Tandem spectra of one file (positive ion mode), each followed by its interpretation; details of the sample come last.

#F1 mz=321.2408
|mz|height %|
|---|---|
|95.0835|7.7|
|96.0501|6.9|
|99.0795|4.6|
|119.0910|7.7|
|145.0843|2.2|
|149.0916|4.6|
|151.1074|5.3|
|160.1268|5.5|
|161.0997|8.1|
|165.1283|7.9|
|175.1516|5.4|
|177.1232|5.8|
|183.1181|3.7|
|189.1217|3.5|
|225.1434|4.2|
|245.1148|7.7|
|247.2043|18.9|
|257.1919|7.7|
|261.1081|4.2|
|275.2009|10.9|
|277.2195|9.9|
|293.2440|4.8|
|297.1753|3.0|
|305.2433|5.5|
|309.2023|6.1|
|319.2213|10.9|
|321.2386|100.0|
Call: Likely formula C20H32O3 ([M+H]+, ion C20H33O3+). It comes off at 410 s.

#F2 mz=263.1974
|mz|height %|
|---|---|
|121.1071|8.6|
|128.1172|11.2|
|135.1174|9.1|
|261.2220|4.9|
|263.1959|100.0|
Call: Ion formula C15H28NaO2+; adduct and structure open. This ion alone may not settle the call. It comes off at 411 s.

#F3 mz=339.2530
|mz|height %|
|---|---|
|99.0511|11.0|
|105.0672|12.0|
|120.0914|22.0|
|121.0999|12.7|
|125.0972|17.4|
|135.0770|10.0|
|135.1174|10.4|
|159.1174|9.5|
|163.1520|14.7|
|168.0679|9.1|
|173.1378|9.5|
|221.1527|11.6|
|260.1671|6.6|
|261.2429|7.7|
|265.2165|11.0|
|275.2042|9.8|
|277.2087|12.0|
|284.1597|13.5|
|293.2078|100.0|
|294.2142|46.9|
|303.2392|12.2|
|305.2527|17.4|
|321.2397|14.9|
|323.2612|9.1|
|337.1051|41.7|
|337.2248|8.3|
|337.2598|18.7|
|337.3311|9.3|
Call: Ion formula C20H35O4+; adduct and structure open. It comes off at 411 s.

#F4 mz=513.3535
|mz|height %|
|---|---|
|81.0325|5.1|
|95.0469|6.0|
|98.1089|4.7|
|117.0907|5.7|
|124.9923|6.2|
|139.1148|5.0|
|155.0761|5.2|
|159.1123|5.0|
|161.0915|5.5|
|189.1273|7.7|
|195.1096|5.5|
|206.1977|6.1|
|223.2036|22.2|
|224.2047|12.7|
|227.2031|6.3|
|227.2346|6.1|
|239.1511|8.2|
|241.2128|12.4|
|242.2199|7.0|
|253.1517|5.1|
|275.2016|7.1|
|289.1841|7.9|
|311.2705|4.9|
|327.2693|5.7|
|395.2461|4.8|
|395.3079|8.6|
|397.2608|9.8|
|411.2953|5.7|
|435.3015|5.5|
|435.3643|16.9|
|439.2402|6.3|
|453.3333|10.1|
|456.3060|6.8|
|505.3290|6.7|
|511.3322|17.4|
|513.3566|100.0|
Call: Best ion formula, uncertain: C30H50NaO5+. This scan alone may not settle the call. It comes off at 412 s.

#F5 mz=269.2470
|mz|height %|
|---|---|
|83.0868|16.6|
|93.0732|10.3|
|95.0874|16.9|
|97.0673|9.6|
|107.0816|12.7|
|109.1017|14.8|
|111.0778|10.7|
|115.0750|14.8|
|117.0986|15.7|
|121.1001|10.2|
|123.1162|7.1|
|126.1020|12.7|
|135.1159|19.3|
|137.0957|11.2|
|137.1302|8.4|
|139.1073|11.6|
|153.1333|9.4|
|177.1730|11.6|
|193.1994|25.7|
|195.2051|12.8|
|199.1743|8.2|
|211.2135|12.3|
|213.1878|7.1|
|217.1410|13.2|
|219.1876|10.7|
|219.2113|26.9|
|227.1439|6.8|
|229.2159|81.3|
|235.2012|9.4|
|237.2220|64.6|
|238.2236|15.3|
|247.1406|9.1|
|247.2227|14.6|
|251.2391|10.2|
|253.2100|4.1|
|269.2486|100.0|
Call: Ion formula C17H33O2+; adduct and structure open. It comes off at 413 s.

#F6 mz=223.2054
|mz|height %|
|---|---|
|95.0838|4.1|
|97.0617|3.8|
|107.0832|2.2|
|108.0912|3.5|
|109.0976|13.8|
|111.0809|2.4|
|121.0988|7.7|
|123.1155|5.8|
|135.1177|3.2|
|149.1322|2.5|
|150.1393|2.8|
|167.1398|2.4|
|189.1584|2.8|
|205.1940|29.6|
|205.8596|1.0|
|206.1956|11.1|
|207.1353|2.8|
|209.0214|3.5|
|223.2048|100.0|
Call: Ion formula C15H27O+; adduct and structure open. This scan alone may not settle the call. It comes off at 414 s.

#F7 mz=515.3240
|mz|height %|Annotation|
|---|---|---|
|81.0294|4.0||
|89.0630|10.6||
|133.0879|9.9||
|139.1124|4.7|C9H15O+|
|139.1430|5.0||
|151.1072|4.3||
|160.1199|7.0||
|177.1136|7.2||
|192.1163|4.3||
|193.0832|5.6||
|195.1237|5.1||
|217.1270|4.5||
|217.1459|4.0||
|221.1387|3.7||
|221.1741|3.7||
|223.1917|4.3||
|239.1498|19.7|C10H23O6+|
|241.2505|7.0|C16H33O+|
|253.1934|3.7||
|260.1573|3.7||
|327.2306|5.0||
|329.3011|10.7|C20H41O3+|
|333.2276|4.0|C17H33O6+|
|372.2467|3.7||
|397.2686|7.7||
|403.2513|3.7||
|411.2797|4.3||
|435.3663|100.0|C24H51O6+|
|436.3741|18.3||
|437.3847|3.7||
|477.3253|4.2||
|479.3363|4.8||
|497.3809|6.8||
|512.3307|4.1||
|513.2781|4.5||
|513.3536|53.3||
Call: Likely formula C24H50O9S ([M+H]+, ion C24H51O9S+). Estimated probability 0.75. It comes off at 417 s.
Candidates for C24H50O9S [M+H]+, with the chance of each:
- CCCCCCCCCCCCCCOCCOCCOCCOCCOCCOS(=O)(=O)O (0.38)
- not listed (0.62)

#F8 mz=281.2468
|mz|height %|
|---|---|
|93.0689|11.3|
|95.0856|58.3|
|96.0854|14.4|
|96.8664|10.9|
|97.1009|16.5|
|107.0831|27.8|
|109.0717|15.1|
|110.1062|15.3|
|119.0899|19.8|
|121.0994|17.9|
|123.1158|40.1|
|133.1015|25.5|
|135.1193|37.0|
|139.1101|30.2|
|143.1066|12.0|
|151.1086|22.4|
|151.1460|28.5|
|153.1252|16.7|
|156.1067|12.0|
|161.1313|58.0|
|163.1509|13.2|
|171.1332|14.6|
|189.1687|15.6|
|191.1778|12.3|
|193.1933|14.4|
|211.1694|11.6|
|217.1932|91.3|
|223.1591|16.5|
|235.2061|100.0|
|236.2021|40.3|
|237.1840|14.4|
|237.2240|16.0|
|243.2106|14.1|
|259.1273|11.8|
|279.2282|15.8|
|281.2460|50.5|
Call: Ion formula C18H33O2+; adduct and structure open. It comes off at 418 s.

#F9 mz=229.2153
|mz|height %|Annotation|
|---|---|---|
|83.0489|0.8|C5H7O+|
|83.0875|0.7||
|85.1004|1.8|C6H13+|
|89.0597|3.1||
|90.0636|0.7||
|93.0679|0.5||
|95.0855|0.7|C7H11+|
|101.0575|0.8||
|103.0759|2.3|C5H11O2+|
|107.0868|0.5||
|109.1001|1.1|C8H13+|
|110.1069|0.6||
|117.0919|0.7|C6H13O2+|
|125.0948|1.1|C8H13O+|
|129.0945|0.6||
|131.1081|1.3||
|135.1161|1.2||
|145.1197|0.6||
|153.1290|1.4||
|167.1433|0.5|C11H19O+|
|173.1577|0.9||
|191.1823|0.9||
|211.2066|0.6||
|229.2157|100.0|precursor|
Call: Likely formula C14H28O2 ([M+H]+, ion C14H29O2+). Class: Fatty Acyls. This scan alone may not settle the call. Estimated probability 0.93. It comes off at 419 s.

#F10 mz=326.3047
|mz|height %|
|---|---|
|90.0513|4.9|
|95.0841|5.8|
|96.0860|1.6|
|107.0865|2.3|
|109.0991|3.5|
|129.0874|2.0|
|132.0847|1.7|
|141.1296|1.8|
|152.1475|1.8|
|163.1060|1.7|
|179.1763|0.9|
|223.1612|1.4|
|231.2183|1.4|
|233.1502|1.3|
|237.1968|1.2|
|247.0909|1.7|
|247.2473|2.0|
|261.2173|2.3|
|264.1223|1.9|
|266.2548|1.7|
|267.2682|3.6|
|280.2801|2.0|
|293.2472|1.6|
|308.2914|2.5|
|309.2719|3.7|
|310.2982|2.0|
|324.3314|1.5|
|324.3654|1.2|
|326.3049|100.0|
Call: Likely formula C20H39NO2 ([M+H]+, ion C20H40NO2+). It comes off at 419 s.

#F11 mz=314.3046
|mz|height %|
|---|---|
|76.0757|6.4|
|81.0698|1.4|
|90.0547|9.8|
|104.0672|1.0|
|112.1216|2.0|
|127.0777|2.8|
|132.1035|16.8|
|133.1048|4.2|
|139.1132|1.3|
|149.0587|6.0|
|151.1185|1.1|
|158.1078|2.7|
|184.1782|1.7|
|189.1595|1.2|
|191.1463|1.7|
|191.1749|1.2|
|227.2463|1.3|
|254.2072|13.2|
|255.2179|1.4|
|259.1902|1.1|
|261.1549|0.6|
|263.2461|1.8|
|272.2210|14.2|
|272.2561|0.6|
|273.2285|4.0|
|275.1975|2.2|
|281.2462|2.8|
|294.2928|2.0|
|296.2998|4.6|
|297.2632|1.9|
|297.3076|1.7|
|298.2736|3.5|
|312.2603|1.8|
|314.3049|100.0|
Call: Best ion formula, uncertain: C19H40NO2+. This scan alone may not settle the call. It comes off at 419 s.

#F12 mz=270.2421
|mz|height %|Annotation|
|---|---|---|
|103.0762|3.9||
|211.2059|47.0|C14H27O+|
|212.2093|6.1||
|229.2156|100.0|C14H29O2+|
|230.2204|14.7||
|247.2265|19.9||
|270.2453|5.3||
Call: Best ion formula, uncertain: C16H32NO2+. Estimated probability 0.84. It comes off at 419 s.

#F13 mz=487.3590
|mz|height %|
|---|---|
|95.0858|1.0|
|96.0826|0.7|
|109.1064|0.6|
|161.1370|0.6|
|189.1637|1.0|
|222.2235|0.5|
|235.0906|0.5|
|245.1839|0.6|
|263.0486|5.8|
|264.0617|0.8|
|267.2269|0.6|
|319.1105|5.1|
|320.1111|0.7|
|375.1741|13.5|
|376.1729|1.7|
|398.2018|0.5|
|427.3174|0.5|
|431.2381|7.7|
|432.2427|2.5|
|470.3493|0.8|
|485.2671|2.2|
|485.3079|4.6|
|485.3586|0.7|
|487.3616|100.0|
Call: Best ion formula, uncertain: C25H52NaO7+. This ion alone may not settle the call. It comes off at 421 s.

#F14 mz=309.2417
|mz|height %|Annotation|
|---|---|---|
|93.0700|10.4|C7H9+|
|95.0529|5.0||
|95.0898|6.2||
|96.0889|7.0||
|99.0790|10.3|C6H11O+|
|106.0720|6.0||
|109.1030|7.8||
|123.1205|4.7||
|136.1162|5.1||
|138.1385|5.7||
|151.1123|22.0|C10H15O+|
|161.0913|6.5||
|161.1329|9.9|C12H17+|
|162.1334|4.2||
|163.1470|5.2|C12H19+|
|167.1060|4.4|C10H15O2+|
|179.1461|13.0||
|203.1257|10.1||
|217.0824|6.6||
|217.2007|5.7||
|225.1815|6.9||
|231.2058|4.6||
|241.1963|6.4||
|243.2088|5.4|C18H27+|
|244.2178|5.0||
|267.2211|3.9||
|277.2161|100.0|C18H29O2+|
|278.2213|14.2||
|278.3474|8.2||
|285.0537|6.6||
|291.2323|4.9|C19H31O2+|
|304.1049|5.0||
|304.1904|4.8||
|307.2330|13.4||
|307.2596|14.4||
|309.2403|77.4|precursor|
Call: Likely formula C19H32O3 ([M+H]+, ion C19H33O3+). Estimated probability 0.81. It comes off at 421 s.

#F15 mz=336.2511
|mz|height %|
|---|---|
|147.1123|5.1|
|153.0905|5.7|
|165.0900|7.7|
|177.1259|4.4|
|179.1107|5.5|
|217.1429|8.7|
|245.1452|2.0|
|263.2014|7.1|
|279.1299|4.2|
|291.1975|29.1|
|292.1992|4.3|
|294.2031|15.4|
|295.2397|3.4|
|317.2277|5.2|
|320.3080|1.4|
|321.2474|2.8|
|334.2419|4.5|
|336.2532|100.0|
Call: Best ion formula, uncertain: C20H34NO3+. This scan alone may not settle the call. It comes off at 421 s.

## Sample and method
Species: Homo sapiens
Mass spectrometer: maXis
Preparation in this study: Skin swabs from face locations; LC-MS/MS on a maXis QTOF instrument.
Material: facial skin swab
Treatment: Colgate facial cleanser
Time: day 1, 24 hours after first use
Data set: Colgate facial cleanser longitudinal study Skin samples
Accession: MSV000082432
